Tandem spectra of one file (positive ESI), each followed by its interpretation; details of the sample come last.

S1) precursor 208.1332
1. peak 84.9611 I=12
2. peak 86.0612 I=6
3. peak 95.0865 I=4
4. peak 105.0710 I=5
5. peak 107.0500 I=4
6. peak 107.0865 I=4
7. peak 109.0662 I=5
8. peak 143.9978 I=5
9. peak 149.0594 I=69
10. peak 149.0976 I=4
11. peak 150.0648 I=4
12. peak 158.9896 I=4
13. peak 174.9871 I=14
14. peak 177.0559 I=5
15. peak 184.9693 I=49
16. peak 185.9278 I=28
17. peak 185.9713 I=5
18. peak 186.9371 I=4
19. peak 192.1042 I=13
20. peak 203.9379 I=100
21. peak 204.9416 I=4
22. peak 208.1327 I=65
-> Best ion formula, uncertain: C12H18NO2+. Some main peaks are unassigned, so the spectrum may be mixed. It comes off at 35 s.

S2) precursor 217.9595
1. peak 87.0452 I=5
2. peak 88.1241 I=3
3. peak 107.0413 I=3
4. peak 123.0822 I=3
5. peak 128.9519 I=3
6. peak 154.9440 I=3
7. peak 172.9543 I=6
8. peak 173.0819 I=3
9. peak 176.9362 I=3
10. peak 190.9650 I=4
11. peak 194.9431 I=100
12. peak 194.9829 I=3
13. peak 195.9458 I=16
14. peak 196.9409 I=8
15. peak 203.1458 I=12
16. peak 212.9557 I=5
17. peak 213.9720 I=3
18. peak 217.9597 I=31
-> Reads as inorganic or metal-containing ion. It comes off at 39 s.

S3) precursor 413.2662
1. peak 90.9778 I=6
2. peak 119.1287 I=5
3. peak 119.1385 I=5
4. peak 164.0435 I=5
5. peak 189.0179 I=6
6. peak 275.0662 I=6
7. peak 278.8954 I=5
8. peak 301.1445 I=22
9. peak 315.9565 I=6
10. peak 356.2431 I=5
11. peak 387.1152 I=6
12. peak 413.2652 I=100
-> Best ion formula, uncertain: C24H38NaO4+. It comes off at 44 s.

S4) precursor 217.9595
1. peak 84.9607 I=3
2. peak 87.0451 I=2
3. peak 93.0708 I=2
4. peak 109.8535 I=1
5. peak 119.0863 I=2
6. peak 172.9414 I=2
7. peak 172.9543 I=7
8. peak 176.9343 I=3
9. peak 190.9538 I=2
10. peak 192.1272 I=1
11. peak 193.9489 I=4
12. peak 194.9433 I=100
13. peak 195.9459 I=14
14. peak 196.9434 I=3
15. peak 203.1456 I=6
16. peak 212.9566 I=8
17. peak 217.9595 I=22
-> Reads as inorganic or metal-containing ion. It comes off at 73 s.

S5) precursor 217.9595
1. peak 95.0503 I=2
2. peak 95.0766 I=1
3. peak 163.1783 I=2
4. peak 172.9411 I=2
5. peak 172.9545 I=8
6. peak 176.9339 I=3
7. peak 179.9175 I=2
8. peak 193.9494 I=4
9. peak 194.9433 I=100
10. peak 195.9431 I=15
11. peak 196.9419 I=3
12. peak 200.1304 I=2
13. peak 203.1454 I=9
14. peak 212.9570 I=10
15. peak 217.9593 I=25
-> Reads as inorganic or metal-containing ion. It comes off at 95 s.

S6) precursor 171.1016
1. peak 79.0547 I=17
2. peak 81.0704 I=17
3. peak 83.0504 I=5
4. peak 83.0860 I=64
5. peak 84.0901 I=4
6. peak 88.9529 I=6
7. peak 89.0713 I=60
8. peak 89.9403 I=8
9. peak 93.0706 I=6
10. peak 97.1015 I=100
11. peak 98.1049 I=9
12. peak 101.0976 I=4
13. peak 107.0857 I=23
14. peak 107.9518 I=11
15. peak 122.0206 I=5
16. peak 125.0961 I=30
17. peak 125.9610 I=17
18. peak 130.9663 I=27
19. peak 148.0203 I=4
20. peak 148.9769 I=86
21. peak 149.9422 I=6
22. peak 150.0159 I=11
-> Likely formula C9H14O3 ([M+H]+, ion C9H15O3+). It comes off at 169 s.
Fragment ions: 125.0961: C8H13O+ loss of CH2O2 | 107.0857: C8H11+ loss of CH2O2 + H2O | 97.1015: C7H13+ loss of C2H2O3 | 93.0706: C7H9+ loss of C2H6O3 | 83.0860: C6H11+ loss of C3H4O3 | 83.0504: C5H7O+ loss of C4H8O2 | 81.0704: C6H9+ loss of C3H6O3 | 79.0547: C6H7+ loss of C3H8O3

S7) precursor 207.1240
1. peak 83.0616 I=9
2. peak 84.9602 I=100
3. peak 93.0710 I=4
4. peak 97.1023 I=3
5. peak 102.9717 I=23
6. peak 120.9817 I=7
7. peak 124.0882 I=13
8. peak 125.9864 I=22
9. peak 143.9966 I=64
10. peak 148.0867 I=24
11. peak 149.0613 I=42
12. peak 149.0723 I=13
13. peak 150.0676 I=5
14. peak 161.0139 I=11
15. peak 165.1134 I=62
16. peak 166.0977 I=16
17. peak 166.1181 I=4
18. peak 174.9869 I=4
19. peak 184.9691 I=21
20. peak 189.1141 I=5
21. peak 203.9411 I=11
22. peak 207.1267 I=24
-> Best ion formula, uncertain: C10H15N4O+. The call may need more than this one scan. Some main peaks are unassigned, so the spectrum may be mixed. It comes off at 170 s.

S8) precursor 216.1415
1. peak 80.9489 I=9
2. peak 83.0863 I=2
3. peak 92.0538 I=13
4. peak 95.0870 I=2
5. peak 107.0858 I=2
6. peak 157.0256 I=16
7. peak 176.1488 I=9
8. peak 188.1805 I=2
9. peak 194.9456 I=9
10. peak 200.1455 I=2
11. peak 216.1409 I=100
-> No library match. No confident formula. Fragments with one fitting formula: 83.0863 C6H11+. It comes off at 236 s.

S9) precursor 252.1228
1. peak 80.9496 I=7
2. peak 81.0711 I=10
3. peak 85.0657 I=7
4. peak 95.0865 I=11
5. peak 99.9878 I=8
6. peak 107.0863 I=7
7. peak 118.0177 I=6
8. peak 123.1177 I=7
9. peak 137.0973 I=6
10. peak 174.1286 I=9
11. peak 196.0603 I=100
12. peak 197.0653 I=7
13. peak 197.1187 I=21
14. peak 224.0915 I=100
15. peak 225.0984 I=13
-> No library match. Ranked ion formulas (unconfirmed): C13H18NO4+, score 0.83. Assuming C13H18NO4+: assigned ions: 224.0915 C11H14NO4+, 197.1187 C11H17O3+, 196.0603 C9H10NO4+, 174.1286 C12H16N+, 137.0973 C9H13O+, 123.1177 C9H15+, 107.0863 C8H11+, 95.0865 C7H11+, 85.0657 C5H9O+, 81.0711 C6H9+. Losses from the precursor: C2H4 to 224.0915, C4H8 to 196.0603. It comes off at 268 s.

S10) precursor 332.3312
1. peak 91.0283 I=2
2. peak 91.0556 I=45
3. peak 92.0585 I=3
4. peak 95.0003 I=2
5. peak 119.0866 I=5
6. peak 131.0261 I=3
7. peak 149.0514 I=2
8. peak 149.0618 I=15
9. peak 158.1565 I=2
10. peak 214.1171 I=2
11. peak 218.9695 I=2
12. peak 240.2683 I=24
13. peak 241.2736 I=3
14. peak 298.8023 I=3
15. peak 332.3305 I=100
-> Best ion formula, uncertain: C23H42N+. The call may need more than this one scan. It comes off at 272 s.

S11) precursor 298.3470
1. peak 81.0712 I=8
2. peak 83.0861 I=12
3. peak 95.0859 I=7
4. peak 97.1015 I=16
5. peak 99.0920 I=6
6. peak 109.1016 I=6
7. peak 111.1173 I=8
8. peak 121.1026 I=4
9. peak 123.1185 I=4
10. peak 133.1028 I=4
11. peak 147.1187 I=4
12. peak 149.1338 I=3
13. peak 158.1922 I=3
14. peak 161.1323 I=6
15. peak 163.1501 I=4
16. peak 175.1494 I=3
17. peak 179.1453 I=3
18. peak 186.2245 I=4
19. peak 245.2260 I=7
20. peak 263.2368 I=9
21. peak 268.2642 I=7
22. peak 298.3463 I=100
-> Best ion formula, uncertain: C20H44N+. A better scan would help confirm this. It comes off at 282 s.

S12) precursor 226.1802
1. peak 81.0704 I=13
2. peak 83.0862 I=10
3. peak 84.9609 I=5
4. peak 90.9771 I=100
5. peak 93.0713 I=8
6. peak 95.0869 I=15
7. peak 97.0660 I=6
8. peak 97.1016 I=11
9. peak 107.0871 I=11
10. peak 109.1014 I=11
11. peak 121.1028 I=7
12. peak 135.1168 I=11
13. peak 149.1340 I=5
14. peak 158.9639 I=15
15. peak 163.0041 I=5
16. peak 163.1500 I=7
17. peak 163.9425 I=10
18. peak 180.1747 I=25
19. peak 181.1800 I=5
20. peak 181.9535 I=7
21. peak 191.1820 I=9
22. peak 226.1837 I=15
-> Best ion formula, uncertain: C13H24NO2+. The call may need more than this one scan. Some main peaks are unassigned, so the spectrum may be mixed. It comes off at 287 s.

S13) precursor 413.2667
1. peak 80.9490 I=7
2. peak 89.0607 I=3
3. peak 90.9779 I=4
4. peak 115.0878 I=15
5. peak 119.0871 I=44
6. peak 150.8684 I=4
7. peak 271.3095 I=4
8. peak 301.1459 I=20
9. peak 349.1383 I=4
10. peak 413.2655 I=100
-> Composition C24H38NaO4+; not identified further. A better scan would help confirm this. It comes off at 293 s.

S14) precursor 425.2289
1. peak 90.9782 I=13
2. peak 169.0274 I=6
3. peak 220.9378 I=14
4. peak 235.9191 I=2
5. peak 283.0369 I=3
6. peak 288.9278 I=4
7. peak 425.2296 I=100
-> Best ion formula, uncertain: C24H34NaO5+. Another ion of the same compound would help confirm this. It comes off at 295 s.

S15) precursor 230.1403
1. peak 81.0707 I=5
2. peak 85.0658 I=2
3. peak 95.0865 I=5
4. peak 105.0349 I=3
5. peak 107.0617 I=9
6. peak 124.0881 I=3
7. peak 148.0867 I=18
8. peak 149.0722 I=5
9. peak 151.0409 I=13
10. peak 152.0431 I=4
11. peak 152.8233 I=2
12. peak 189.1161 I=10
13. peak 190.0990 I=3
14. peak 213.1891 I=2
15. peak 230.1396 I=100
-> Composition C12H16N5+; not identified further. A better scan would help confirm this. It comes off at 305 s.

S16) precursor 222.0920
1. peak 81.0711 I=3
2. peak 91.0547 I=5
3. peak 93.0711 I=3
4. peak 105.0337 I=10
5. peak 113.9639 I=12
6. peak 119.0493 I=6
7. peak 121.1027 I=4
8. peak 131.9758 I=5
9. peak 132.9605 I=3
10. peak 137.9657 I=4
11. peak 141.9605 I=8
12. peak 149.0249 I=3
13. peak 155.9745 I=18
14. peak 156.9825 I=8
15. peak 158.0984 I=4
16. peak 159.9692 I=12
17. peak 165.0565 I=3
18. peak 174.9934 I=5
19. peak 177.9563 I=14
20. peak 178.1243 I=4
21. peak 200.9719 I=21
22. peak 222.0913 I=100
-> Probably not a sample metabolite as such: iron adduct ion, FeC8H22O3+. It comes off at 313 s.

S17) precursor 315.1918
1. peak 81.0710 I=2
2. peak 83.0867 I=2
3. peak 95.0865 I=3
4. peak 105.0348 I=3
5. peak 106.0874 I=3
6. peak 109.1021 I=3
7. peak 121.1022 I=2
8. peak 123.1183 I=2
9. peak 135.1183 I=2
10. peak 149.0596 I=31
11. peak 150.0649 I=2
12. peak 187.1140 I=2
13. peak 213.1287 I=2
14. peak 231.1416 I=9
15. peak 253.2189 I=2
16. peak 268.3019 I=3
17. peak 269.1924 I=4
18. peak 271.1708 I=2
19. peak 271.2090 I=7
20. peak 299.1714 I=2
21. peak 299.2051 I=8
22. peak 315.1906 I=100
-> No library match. No confident formula. Fragments with one fitting formula: 121.1022 C9H13+, 109.1021 C8H13+, 95.0865 C7H11+. It comes off at 318 s.

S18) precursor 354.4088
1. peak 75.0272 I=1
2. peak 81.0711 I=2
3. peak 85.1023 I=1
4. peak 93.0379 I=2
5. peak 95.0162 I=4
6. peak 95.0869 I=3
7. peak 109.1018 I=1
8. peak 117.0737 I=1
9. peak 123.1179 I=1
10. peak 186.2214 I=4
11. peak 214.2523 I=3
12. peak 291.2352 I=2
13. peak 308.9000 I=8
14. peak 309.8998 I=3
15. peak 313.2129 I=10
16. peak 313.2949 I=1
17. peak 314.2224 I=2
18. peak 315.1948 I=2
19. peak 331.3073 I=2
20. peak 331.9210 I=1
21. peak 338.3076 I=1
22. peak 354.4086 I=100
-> Best ion formula, uncertain: C24H52N+. It comes off at 327 s.

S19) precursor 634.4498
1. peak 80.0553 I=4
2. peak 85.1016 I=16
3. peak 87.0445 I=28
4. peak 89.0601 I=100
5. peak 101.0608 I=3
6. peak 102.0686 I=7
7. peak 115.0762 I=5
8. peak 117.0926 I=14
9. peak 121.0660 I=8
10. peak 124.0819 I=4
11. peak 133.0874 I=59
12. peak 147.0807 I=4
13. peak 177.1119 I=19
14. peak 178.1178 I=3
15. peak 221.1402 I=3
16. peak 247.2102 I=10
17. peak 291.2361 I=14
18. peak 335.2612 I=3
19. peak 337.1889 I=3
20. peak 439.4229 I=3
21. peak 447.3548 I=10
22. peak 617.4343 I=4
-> [M+NH4]+ of C33H60O10; best candidate, uncertain: Nonoxynol-9, CCCCCCCCCc1ccc(OCCOCCOCCOCCOCCOCCOCCOCCOCCO)cc1. Class: Phenol ethers. It comes off at 327 s.
Fragment ions: 177.1119: C8H17O4+ | 121.0660: C8H9O+ | 115.0762: C6H11O2+ | 89.0601: C4H9O2+ | 87.0445: C4H7O2+ | 85.1016: C6H13+
Structure candidates for C33H60O10 [M+NH4]+, most likely first: Nonoxynol-9, CCCCCCCCCc1ccc(OCCOCCOCCOCCOCCOCCOCCOCCOCCO)cc1 (60%) | CCC(C)CCC(CC)c1ccc(OCCOCCOCCOCCOCCOCCOCCOCCOCCO)cc1 (6%) | CCC(C)CC(C)(CC)c1ccc(OCCOCCOCCOCCOCCOCCOCCOCCOCCO)cc1 (5%) | CCCCCCCCCc1ccccc1OCCOCCOCCOCCOCCOCCOCCOCCOCCO (3%) | something else (26%)

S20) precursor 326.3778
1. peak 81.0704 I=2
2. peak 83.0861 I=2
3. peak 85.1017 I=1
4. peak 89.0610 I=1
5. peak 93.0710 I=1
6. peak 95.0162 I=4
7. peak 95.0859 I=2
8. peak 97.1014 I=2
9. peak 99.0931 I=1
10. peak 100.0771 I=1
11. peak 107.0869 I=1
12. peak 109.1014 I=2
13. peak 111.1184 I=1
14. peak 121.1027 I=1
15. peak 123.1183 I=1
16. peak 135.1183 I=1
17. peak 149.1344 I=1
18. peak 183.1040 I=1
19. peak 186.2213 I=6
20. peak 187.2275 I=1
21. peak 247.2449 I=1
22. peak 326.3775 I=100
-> Composition C22H48N+; not identified further. It comes off at 329 s.

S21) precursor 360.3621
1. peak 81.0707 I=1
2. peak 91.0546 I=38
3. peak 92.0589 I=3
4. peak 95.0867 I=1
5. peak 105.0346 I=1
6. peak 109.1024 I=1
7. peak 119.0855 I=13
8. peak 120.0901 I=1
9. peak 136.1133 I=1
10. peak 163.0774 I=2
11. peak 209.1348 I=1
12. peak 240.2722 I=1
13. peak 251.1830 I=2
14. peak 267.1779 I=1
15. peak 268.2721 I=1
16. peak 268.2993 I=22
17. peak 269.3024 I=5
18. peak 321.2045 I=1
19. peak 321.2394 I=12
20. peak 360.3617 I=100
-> Likely Cetalkonium, CCCCCCCCCCCCCCCC[N+](C)(C)Cc1ccccc1 or a close isomer (C25H46N, [M]+). Class: Benzene and substituted derivatives. It comes off at 330 s.
Fragment ions: 360.3617: C25H46N+ precursor | 268.2993: C18H38N+ loss of C7H8 | 119.0855: C9H11+ | 91.0546: C7H7+
Structure candidates for C25H46N [M]+, most likely first: Cetalkonium, CCCCCCCCCCCCCCCC[N+](C)(C)Cc1ccccc1 (87%) | something else (13%)

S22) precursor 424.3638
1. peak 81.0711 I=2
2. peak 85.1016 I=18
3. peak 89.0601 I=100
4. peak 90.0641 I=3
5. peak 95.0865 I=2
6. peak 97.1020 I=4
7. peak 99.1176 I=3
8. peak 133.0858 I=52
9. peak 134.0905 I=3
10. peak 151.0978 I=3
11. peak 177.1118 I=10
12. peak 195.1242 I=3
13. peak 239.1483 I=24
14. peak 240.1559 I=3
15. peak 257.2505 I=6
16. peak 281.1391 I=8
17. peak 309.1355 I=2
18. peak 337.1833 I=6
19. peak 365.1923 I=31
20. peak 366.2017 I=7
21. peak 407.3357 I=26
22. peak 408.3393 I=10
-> [M+NH4]+ of C22H46O6; a weak lead is Laureth-5, CCCCCCCCCCCCOCCOCCOCCOCCOCCO or something close to it. Class: Organooxygen compounds. A better scan would help confirm this. It comes off at 334 s.
Fragment ions: 97.1020: C7H13+ | 85.1016: C6H13+

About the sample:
Source given for the study: environmental samples
MS platform: Q Exactive
Study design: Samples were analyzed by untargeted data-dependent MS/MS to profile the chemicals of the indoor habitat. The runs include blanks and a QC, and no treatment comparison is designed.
This injection: setting: roommates apartment; extract: 50% ethanol swab; material: surface swab
Title: MS Human Habitat Group 4
Accession: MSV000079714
